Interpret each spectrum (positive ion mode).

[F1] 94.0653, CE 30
{53.0394, 3} <C4H5+ (loss of C2H3N)>
{61.0293, 3}
{67.0552, 5} <C5H7+ (loss of HCN)>
{91.0552, 3}
{94.0657, 100} <precursor>
ID: Tentative composition C6H8N+. Eluted at 16.1 min.

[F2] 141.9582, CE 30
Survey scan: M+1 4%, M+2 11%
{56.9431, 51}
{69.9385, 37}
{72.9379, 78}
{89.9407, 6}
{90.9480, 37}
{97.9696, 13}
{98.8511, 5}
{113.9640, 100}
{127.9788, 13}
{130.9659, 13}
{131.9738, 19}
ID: Likely inorganic or metal-containing ion. Eluted at 16.2 min.

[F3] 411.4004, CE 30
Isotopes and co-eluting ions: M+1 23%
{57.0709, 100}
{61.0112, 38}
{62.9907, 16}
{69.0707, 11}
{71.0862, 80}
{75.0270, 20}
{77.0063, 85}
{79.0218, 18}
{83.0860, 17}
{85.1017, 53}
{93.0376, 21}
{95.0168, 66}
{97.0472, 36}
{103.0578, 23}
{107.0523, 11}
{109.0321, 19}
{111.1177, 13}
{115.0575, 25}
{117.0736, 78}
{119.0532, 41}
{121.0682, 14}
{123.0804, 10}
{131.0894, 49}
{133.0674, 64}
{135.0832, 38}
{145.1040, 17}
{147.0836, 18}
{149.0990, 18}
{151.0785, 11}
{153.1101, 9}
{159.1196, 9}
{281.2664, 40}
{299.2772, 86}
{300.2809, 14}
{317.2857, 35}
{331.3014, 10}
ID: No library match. No confident formula. Fragments with one fitting formula: 111.1177 C8H15+, 85.1017 C6H13+, 83.0860 C6H11+, 71.0862 C5H11+. Eluted at 16.2 min.

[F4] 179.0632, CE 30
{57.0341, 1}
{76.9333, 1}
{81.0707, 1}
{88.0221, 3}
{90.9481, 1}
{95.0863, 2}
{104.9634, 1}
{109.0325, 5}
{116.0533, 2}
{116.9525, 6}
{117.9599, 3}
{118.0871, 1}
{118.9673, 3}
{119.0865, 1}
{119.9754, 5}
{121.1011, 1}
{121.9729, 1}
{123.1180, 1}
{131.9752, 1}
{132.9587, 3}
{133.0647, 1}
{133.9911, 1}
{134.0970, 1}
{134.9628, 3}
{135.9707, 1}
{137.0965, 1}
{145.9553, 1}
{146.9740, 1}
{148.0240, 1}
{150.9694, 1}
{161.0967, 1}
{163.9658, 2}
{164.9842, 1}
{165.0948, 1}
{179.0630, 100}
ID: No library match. No confident formula. Fragments with one fitting formula: 118.0871 C5H12NO2+. Eluted at 16.2 min.

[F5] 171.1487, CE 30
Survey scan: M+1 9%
{55.0552, 1}
{69.0706, 2}
{70.9426, 2}
{72.0452, 19} <C3H6NO+ (loss of C6H13N)>
{83.0862, 5} <C6H11+ (loss of C3H8N2O)>
{89.0716, 45} <C3H9N2O+ (loss of C6H10)>
{92.0496, 2}
{93.0580, 1}
{110.9567, 1}
{111.0810, 1}
{111.9691, 3}
{139.9629, 2}
{171.1494, 100} <precursor>
ID: [M+H]+ of C9H18N2O; best candidate, uncertain: 3-Cyclohexyl-1,1-dimethylurea, CN(C)C(=O)NC1CCCCC1. Eluted at 16.2 min.
Chance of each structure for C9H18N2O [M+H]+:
  3-Cyclohexyl-1,1-dimethylurea, CN(C)C(=O)NC1CCCCC1: 0.65
  something else: 0.35

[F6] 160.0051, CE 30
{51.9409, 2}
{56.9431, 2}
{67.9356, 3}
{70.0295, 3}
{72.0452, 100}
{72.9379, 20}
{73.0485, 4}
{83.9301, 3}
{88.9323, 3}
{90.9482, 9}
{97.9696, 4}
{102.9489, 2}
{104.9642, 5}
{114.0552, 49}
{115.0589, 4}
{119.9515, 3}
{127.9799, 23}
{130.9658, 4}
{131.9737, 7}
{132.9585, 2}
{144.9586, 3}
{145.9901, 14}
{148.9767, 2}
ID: Likely inorganic or metal-containing ion. Eluted at 16.2 min.

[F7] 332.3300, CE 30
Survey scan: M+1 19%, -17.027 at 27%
{55.0552, 1}
{57.0705, 4} <C4H9+>
{58.0660, 7} <C3H8N+>
{69.0707, 2} <C5H9+>
{71.0863, 3} <C5H11+>
{81.0707, 2}
{91.0543, 13} <C7H7+>
{95.0863, 3} <C7H11+>
{97.1017, 2}
{98.9846, 4}
{109.1014, 3} <C8H13+>
{111.0810, 1}
{117.0738, 1}
{119.0854, 55} <C9H11+>
{120.0887, 2}
{121.1011, 1}
{135.1176, 1}
{140.1441, 2}
{149.0593, 8}
{169.0871, 2}
{197.0650, 1}
{199.0450, 1}
{212.2379, 12} <C14H30N+ (loss of C9H12)>
{214.2552, 1}
{223.0636, 17}
{224.0622, 2}
{225.0420, 4}
{240.2684, 16}
{241.2714, 1}
{269.2505, 2}
{277.1646, 1}
{299.0598, 5}
{300.0590, 1}
{315.2701, 1}
{332.3332, 100} <precursor>
ID: Composition C23H42N+; not identified further. A better scan would help confirm this. Eluted at 16.2 min.
Chance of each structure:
  Benzyl-dimethyl-tetradecylammonium, CCCCCCCCCCCCCC[N+](C)(C)Cc1ccccc1 as [M]+: 0.20
  3-benzyl-2-methyl-2-pentadecanamine, CCCCCCCCCCCCC(Cc1ccccc1)C(C)(C)N as [M+H]+: 0.07
  Piptamine(antibiotic), CCCCCCCCCCCCCCCN(C)Cc1ccccc1 as [M+H]+: 0.03
  something else: 0.70

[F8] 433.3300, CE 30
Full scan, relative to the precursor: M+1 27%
{57.0709, 56} <C4H9+>
{69.0707, 4} <C5H9+>
{71.0863, 100} <C5H11+>
{72.0899, 5}
{75.9176, 2}
{83.0862, 2}
{85.1017, 70} <C6H13+>
{89.0605, 9}
{95.0863, 5} <C7H11+>
{98.9844, 10}
{99.1173, 4}
{109.1014, 3}
{113.0603, 2}
{133.0866, 3}
{149.0230, 87} <C8H5O3+>
{150.0273, 3}
{162.0943, 3}
{167.0331, 4}
{168.1319, 2}
{235.0190, 2}
{237.0793, 7}
{414.3760, 4}
{415.3859, 3}
ID: C27H45O4+; most likely C27H44O4 as [M+H]+. No structure assigned. Class: Benzene and substituted derivatives. Eluted at 16.2 min.
Chance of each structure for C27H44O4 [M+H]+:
  CC(C)CCCCCCCOC(=O)c1ccccc1C(=O)OCCCCCCC(C)C: 0.14
  2-O-decyl 1-O-nonyl benzene-1,2-dicarboxylate, CCCCCCCCCCOC(=O)c1ccccc1C(=O)OCCCCCCCCC: 0.09
  something else: 0.77

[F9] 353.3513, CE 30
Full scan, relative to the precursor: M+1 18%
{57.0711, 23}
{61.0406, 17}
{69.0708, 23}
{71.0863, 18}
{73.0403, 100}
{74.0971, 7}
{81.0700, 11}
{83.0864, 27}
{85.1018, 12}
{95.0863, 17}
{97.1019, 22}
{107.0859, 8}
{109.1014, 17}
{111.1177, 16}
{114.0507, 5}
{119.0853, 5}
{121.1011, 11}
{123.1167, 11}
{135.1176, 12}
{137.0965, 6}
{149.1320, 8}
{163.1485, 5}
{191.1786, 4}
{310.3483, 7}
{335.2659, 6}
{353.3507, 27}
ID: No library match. Ranked ion formulas (unconfirmed): C22H45N2O+ (56% of fragment height). Fragments with one fitting formula: 137.0965 C9H13O+, 135.1176 C10H15+, 111.1177 C8H15+, 109.1014 C8H13+, 107.0859 C8H11+, 97.1019 C7H13+, 95.0863 C7H11+, 85.1018 C6H13+, 81.0700 C6H9+, 74.0971 C4H12N+, 73.0403 C2H5N2O+. Eluted at 16.2 min.

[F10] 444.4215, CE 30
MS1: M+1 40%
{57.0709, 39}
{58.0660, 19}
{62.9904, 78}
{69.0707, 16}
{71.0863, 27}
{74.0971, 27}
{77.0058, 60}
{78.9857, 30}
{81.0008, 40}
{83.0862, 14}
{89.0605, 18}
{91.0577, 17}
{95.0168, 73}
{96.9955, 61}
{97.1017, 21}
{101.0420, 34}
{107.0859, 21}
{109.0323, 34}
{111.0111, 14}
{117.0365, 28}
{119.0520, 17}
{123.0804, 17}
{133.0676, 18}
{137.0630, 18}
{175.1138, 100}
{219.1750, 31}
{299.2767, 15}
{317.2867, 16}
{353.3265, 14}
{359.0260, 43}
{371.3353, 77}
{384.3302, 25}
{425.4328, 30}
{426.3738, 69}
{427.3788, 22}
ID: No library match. No confident formula. Fragments with one fitting formula: 107.0859 C8H11+, 97.1017 C7H13+, 89.0605 C4H9O2+, 83.0862 C6H11+, 74.0971 C4H12N+. Eluted at 16.2 min.

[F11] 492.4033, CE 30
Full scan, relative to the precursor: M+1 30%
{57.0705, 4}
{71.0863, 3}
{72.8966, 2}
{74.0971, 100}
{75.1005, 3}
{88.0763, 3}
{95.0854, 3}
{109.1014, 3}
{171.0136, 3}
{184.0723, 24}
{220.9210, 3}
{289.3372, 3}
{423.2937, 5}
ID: Tentative composition C30H54NO4+. Eluted at 16.2 min.

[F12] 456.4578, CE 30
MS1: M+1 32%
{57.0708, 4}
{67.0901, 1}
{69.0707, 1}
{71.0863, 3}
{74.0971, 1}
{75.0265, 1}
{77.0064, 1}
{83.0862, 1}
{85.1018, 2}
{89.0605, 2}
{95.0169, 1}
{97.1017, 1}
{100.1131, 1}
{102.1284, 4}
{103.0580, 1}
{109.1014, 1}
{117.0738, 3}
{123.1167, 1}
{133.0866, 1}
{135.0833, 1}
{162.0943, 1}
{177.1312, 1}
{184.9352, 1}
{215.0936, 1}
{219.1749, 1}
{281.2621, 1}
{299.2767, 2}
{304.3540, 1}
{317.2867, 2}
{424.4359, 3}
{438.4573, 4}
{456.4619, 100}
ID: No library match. No confident formula. Fragments with one fitting formula: 133.0866 C6H13O3+, 109.1014 C8H13+, 102.1284 C6H16N+, 97.1017 C7H13+, 89.0605 C4H9O2+, 85.1018 C6H13+, 83.0862 C6H11+, 74.0971 C4H12N+. Eluted at 16.2 min.

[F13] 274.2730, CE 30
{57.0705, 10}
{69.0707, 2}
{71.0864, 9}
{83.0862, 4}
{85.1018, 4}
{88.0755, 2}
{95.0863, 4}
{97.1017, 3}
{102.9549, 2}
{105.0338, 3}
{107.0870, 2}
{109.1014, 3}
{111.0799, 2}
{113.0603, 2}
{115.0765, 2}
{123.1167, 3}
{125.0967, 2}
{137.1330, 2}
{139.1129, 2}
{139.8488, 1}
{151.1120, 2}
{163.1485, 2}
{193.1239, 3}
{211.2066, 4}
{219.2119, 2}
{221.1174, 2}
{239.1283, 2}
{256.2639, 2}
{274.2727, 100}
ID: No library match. No confident formula. Precursor loses H2O to 256.2639. Fragments with one fitting formula: 85.1018 C6H13+, 57.0705 C4H9+. Eluted at 16.2 min.

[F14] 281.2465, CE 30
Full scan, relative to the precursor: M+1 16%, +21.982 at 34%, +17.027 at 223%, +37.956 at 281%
{55.0552, 17} <C4H7+>
{57.0706, 64} <C4H9+>
{67.0552, 33} <C5H7+>
{69.0707, 79} <C5H9+>
{71.0863, 39} <C5H11+>
{81.0708, 88} <C6H9+>
{83.0862, 73} <C6H11+ (loss of C12H22O2)>
{85.1018, 22} <C6H13+ (loss of C12H20O2)>
{93.0708, 17} <C7H9+ (loss of C11H24O2)>
{95.0863, 81} <C7H11+ (loss of C11H22O2)>
{97.1017, 57} <C7H13+ (loss of C11H20O2)>
{99.0443, 35} <C5H7O2+ (loss of C13H26)>
{107.0859, 24} <C8H11+ (loss of C10H22O2)>
{109.1013, 91} <C8H13+ (loss of C10H20O2)>
{111.1177, 18} <C8H15+ (loss of C10H18O2)>
{121.1011, 31} <C9H13+ (loss of C9H20O2)>
{123.1167, 54} <C9H15+ (loss of C9H18O2)>
{133.1011, 37} <C10H13+ (loss of C8H20O2)>
{135.1176, 27} <C10H15+ (loss of C8H18O2)>
{137.1330, 20} <C10H17+ (loss of C8H16O2)>
{147.1178, 27} <C11H15+ (loss of C7H18O2)>
{149.0975, 21} <C10H13O+ (loss of C8H20O)>
{151.1473, 17}
{161.1336, 16}
{163.1465, 15}
{175.1117, 16}
{189.1664, 13}
{219.1749, 15} <C15H23O+ (loss of C3H10O)>
{220.1780, 100}
{221.1829, 22}
{226.8783, 27}
{234.9233, 13}
{242.8826, 14}
{245.2258, 23}
{252.9350, 14}
{263.2354, 50}
ID: Composition C18H33O2+; not identified further. Class: Fatty Acyls. Eluted at 16.2 min.

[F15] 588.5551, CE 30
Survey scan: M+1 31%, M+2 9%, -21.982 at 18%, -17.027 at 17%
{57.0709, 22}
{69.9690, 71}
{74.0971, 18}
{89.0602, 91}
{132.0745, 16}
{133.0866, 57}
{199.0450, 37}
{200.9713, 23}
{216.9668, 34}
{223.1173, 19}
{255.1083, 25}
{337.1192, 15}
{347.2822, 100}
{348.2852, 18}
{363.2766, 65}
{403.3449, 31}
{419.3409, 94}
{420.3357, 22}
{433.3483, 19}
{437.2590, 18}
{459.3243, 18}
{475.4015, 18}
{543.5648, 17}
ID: Tentative composition C35H74NO5+. The call may need more than this one scan. Some main peaks are unassigned, so the spectrum may be mixed. Eluted at 16.2 min.

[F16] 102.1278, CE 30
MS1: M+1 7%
{57.0709, 1} <C4H9+ (loss of C2H7N)>
{58.0660, 6} <C3H8N+ (loss of C3H8)>
{72.0817, 2} <C4H10N+ (loss of C2H6)>
{74.0971, 15} <C4H12N+ (loss of C2H4)>
{102.1286, 100} <precursor>
ID: Likely Triethylamine, CCN(CC)CC (C6H15N, [M+H]+). Class: Organonitrogen compounds. Eluted at 16.2 min.
Chance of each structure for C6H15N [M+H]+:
  Triethylamine, CCN(CC)CC: 0.77
  something else: 0.23

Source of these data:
Species: Homo sapiens
MS platform: Agilent 6545 QTOF
Sample metadata: extract: 80% methanol; strain: MDA-MB-231; material: breast cancer cells; genotype: control (empty vector); chromatography: Reversed phase; Agilent InfityLab Poroshell 120 SB-C18 (100 x 2.1mm, 2.7um)
Project: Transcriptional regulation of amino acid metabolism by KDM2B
